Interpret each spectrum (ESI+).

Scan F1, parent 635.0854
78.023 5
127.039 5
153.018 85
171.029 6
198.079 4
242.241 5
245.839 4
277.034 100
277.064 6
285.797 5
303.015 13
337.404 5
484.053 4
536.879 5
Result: Ion C27H23O18+, likely [M+H]+ of C27H22O18; structure open. Class: Tannins. It comes off at 242 s.
Fragment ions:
277.034 C13H9O7+
171.029 C7H7O5+
153.018 C7H5O4+
127.039 C6H7O3+
Chance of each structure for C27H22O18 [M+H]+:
Corilagin, O=C(OC1OC2COC(=O)c3cc(O)c(O)c(O)c3-c3c(cc(O)c(O)c3O)C(=O)OC(C2O)C1O)c1cc(O)c(O)c(O)c1, p=0.30
Strictinin, O=C(OC1OC2COC(=O)c3cc(O)c(O)c(O)c3-c3c(cc(O)c(O)c3O)C(=O)OC2C(O)C1O)c1cc(O)c(O)c(O)c1, p=0.09
O=C(OC(C(=O)CO)C1OC(=O)c2cc(O)c(O)c(O)c2-c2c(cc(O)c(O)c2O)C(=O)OCC1O)c1cc(O)c(O)c(O)c1, p=0.03
none of these, p=0.58

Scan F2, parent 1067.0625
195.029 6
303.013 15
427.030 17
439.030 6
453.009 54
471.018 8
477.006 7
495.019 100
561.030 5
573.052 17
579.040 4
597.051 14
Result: [M+H-H2O]+ of C48H28O30; a weak lead is O=C1OCC2OC(O)C3OC(=O)c4cc(O)c(O)c(O)c4-c4c(cc(O)c(O)c4O)C(=O)OC3C2OC(=O)c2cc(O)c(O)c(O)c2-c2c(O)c(O)c3oc(=O)c4c(c(O)c(O)c5oc(=O)c2c3c54)-c2cc1c(O)c(O)c2O or something close to it. It comes off at 248 s.
Fragment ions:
471.018 C21H11O13+
439.030 C21H11O11+
427.030 C20H11O11+
195.029 C9H7O5+

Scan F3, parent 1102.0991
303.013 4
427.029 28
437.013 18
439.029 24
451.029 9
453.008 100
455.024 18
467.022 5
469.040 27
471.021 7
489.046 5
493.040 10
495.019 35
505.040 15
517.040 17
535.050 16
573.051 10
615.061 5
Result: The ion is C48H32NO30+. It comes off at 248 s.

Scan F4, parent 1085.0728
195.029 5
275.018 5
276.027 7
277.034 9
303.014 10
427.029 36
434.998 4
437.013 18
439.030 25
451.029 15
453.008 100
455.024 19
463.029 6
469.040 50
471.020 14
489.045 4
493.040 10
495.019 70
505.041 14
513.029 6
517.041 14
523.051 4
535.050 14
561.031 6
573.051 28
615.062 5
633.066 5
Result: [M+H]+ of C48H28O30; a weak lead is isoterchebulin, O=C1OCC2OC(O)C3OC(=O)c4cc(O)c(O)c(O)c4-c4c(cc(O)c(O)c4O)C(=O)OC3C2OC(=O)c2cc(O)c(O)c(O)c2-c2c(O)c(O)c3oc(=O)c4cc(O)c(c5oc(=O)c2c3c54)Oc2c1cc(O)c(O)c2O or something close to it. Class: Tannins. It comes off at 261 s.
Fragment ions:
513.029 C23H13O14+
505.041 C25H13O12+
493.040 C24H13O12+
489.045 C25H13O11+
471.020 C21H11O13+
469.040 C22H13O12+
455.024 C21H11O12+
439.030 C21H11O11+
427.029 C20H11O11+
277.034 C13H9O7+
275.018 C13H7O7+
195.029 C9H7O5+

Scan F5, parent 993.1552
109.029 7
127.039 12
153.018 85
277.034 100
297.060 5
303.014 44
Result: Ion formula probably C43H38NaO26+. Another ion of the same compound would help confirm this. It comes off at 268 s.
Fragment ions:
277.034 C13H9O7+
153.018 C7H5O4+
127.039 C6H7O3+
109.029 C6H5O2+

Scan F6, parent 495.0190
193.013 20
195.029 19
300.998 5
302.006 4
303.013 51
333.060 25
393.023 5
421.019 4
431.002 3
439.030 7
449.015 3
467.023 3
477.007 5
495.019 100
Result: Ion C23H11O13+, likely [M+H]+ of C23H10O13; structure open. It comes off at 271 s.

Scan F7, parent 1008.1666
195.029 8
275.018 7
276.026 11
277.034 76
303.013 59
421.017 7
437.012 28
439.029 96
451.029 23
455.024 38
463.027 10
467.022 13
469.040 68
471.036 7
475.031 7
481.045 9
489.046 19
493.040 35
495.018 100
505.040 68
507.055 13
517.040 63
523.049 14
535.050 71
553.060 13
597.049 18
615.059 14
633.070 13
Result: Ion formula probably C45H38NO26+. It comes off at 271 s.
Fragment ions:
489.046 C25H13O11+
481.045 C16H17O17+
469.040 C22H13O12+
455.024 C21H11O12+
439.029 C21H11O11+
277.034 C13H9O7+
276.026 C13H8O7+•
275.018 C13H7O7+
195.029 C9H7O5+

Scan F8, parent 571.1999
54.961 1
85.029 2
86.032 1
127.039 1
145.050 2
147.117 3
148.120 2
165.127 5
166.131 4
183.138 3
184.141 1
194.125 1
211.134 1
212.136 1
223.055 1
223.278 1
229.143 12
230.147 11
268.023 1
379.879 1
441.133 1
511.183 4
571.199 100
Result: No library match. No confident formula. Low-mass fragments fit 165.127 C11H17O+, 147.117 C11H15+, 145.050 C6H9O4+, 127.039 C6H7O3+, 85.029 C4H5O2+. It comes off at 281 s.

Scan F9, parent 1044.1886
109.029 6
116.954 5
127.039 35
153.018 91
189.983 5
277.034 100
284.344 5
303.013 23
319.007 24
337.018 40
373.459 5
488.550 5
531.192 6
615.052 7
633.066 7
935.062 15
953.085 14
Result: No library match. No confident formula. Low-mass fragments fit 127.039 C6H7O3+, 109.029 C6H5O2+. It comes off at 282 s.

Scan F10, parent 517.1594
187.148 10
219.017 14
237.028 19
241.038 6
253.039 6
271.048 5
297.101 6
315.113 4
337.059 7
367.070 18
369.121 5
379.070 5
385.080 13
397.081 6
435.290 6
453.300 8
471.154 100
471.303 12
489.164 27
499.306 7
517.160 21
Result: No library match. No confident formula. Neutral losses: CO to 489.164, CH2O2 to 471.154. It comes off at 287 s.

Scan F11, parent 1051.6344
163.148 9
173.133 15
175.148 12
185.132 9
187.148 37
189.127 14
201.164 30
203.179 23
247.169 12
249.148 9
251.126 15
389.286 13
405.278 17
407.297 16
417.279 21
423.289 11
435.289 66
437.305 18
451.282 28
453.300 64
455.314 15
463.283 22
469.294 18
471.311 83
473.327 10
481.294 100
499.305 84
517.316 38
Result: Ion formula probably C60H91O15+. Another ion of the same compound would help confirm this. It comes off at 299 s.
Fragment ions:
517.316 C30H45O7+
499.305 C30H43O6+
481.294 C30H41O5+
473.327 C29H45O5+
471.311 C29H43O5+
469.294 C29H41O5+
463.283 C30H39O4+
453.300 C29H41O4+
437.305 C29H41O3+
435.289 C29H39O3+
423.289 C28H39O3+
417.279 C29H37O2+
249.148 C15H21O3+
247.169 C16H23O2+
203.179 C15H23+
201.164 C15H21+
189.127 C13H17O+
187.148 C14H19+
185.132 C14H17+
175.148 C13H19+
173.133 C13H17+
163.148 C12H19+

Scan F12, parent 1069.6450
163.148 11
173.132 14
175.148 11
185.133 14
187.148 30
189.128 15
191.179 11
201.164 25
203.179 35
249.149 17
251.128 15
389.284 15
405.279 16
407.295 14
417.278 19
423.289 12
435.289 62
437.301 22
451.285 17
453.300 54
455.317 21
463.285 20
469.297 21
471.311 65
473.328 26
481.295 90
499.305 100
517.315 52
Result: Ion formula probably C60H93O16+. It comes off at 299 s.
Fragment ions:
517.315 C30H45O7+
499.305 C30H43O6+
481.295 C30H41O5+
471.311 C29H43O5+
463.285 C30H39O4+
453.300 C29H41O4+
451.285 C29H39O4+
435.289 C29H39O3+
423.289 C28H39O3+
417.278 C29H37O2+
407.295 C28H39O2+
405.279 C28H37O2+
389.284 C28H37O+
251.128 C14H19O4+
249.149 C15H21O3+
203.179 C15H23+
201.164 C15H21+
191.179 C14H23+
189.128 C13H17O+
187.148 C14H19+
185.133 C14H17+
175.148 C13H19+
173.132 C13H17+
163.148 C12H19+

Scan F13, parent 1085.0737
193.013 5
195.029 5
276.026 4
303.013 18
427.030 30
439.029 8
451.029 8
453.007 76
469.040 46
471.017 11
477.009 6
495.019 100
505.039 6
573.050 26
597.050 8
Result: [M+H]+ of C48H28O30; a weak lead is isoterchebulin, O=C1OCC2OC(O)C3OC(=O)c4cc(O)c(O)c(O)c4-c4c(cc(O)c(O)c4O)C(=O)OC3C2OC(=O)c2cc(O)c(O)c(O)c2-c2c(O)c(O)c3oc(=O)c4cc(O)c(c5oc(=O)c2c3c54)Oc2c1cc(O)c(O)c2O or something close to it. Class: Tannins. It comes off at 312 s.
Fragment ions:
597.050 C27H17O16+
505.039 C25H13O12+
469.040 C22H13O12+
439.029 C21H11O11+
427.030 C20H11O11+
195.029 C9H7O5+
193.013 C9H5O5+

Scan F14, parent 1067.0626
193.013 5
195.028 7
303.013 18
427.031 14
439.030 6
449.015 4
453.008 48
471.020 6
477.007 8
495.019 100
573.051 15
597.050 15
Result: [M+H-H2O]+ of C48H28O30; a weak lead is O=C1OCC2OC(O)C3OC(=O)c4cc(O)c(O)c(O)c4-c4c(cc(O)c(O)c4O)C(=O)OC3C2OC(=O)c2cc(O)c(O)c(O)c2-c2c(O)c(O)c3oc(=O)c4c(c(O)c(O)c5oc(=O)c2c3c54)-c2cc1c(O)c(O)c2O or something close to it. It comes off at 313 s.
Fragment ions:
471.020 C21H11O13+
439.030 C21H11O11+
427.031 C20H11O11+
195.028 C9H7O5+
193.013 C9H5O5+

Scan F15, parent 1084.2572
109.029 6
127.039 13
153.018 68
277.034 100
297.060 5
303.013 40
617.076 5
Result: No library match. No confident formula. Low-mass fragments fit 127.039 C6H7O3+, 109.029 C6H5O2+. It comes off at 323 s.

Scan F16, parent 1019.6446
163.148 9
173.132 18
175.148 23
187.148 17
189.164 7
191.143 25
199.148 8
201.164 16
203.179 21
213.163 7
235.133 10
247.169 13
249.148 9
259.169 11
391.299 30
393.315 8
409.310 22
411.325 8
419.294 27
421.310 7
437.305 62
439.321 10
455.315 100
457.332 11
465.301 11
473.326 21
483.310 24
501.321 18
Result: [M+H]+ of C60H90O13; a weak lead is CC1CCC2(C(=O)O)CCC3(C)C(=CCC4C5(C)CC(O)C(O)C(C)(C(=O)OC6C(O)CC7(C)C(CCC8(C)C7CC=C7C9C(C(=O)O)(CCC(C)C9(C)O)CCC78C)C6(C)C(=O)O)C5CCC43C)C2C1(C)O or something close to it. It comes off at 327 s.
Fragment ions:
501.321 C30H45O6+
483.310 C30H43O5+
473.326 C29H45O5+
465.301 C30H41O4+
457.332 C29H45O4+
455.315 C29H43O4+
439.321 C29H43O3+
437.305 C29H41O3+
421.310 C29H41O2+
419.294 C29H39O2+
411.325 C28H43O2+
409.310 C28H41O2+
393.315 C28H41O+
391.299 C28H39O+
259.169 C17H23O2+
249.148 C15H21O3+
247.169 C16H23O2+
235.133 C14H19O3+
213.163 C16H21+
203.179 C15H23+
201.164 C15H21+
199.148 C15H19+
191.143 C13H19O+
189.164 C14H21+
187.148 C14H19+
175.148 C13H19+
173.132 C13H17+
163.148 C12H19+
Chance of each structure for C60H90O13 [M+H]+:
CC1CCC2(C(=O)O)CCC3(C)C(=CCC4C5(C)CC(O)C(O)C(C)(C(=O)OC6C(O)CC7(C)C(CCC8(C)C7CC=C7C9C(C(=O)O)(CCC(C)C9(C)O)CCC78C)C6(C)C(=O)O)C5CCC43C)C2C1(C)O, p=0.26
CC1CCC2(C(=O)O)CCC3(C)C(=CCC4C5(C)CC(O)C(O)C(C)(C(=O)OC6CC7(C)C(CCC8(C)C7CC=C7C9C(C(=O)O)(CCC(C)C9(C)O)CCC78C)C(C)(C(=O)O)C6O)C5CCC43C)C2C1(C)O, p=0.04
none of these, p=0.70

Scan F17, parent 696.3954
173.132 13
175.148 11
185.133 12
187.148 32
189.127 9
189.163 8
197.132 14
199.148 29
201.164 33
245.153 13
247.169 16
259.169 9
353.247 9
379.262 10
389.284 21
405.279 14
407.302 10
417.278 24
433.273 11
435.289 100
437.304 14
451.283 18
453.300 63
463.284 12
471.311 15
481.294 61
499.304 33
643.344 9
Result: Ion C36H58NO12+, likely [M+NH4]+ of C36H54O12; structure open. Class: Prenol lipids. It comes off at 340 s.
Fragment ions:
499.304 C30H43O6+ (C6H15NO6 lost)
471.311 C29H43O5+
453.300 C29H41O4+
437.304 C29H41O3+
407.302 C24H41NO4+•
353.247 C24H33O2+
259.169 C17H23O2+
247.169 C16H23O2+
245.153 C16H21O2+
201.164 C15H21+
199.148 C15H19+
197.132 C15H17+
189.163 C14H21+
189.127 C13H17O+
187.148 C14H19+
185.133 C14H17+
175.148 C13H19+
173.132 C13H17+

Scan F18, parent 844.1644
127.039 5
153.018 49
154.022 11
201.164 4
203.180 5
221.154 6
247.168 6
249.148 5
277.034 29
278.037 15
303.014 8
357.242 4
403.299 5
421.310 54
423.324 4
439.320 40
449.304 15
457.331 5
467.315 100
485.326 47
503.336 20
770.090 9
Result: Ion formula probably C38H35O22+. The selected precursor is its M+1 isotope peak. It comes off at 346 s.

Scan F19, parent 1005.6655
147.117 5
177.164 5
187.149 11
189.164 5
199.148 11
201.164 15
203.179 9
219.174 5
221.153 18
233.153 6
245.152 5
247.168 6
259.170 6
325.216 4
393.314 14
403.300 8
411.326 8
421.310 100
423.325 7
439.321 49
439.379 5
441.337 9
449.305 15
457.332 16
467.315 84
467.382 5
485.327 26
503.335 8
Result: Ion formula probably C60H93O12+. Another ion of the same compound would help confirm this. It comes off at 349 s.
Fragment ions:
485.327 C30H45O5+
467.315 C30H43O4+
457.332 C29H45O4+
449.305 C30H41O3+
441.337 C29H45O3+
439.379 C27H51O4+
439.321 C29H43O3+
423.325 C29H43O2+
421.310 C29H41O2+
411.326 C28H43O2+
403.300 C29H39O+
325.216 C22H29O2+
259.170 C17H23O2+
247.168 C16H23O2+
233.153 C15H21O2+
219.174 C15H23O+
203.179 C15H23+
201.164 C15H21+
199.148 C15H19+
189.164 C14H21+
187.149 C14H19+
177.164 C13H21+
147.117 C11H15+

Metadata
Source: Quercus suber
Instrument: Orbitrap Fusion
Setting: botanical garden, adult live plants
Material: leaf
Study: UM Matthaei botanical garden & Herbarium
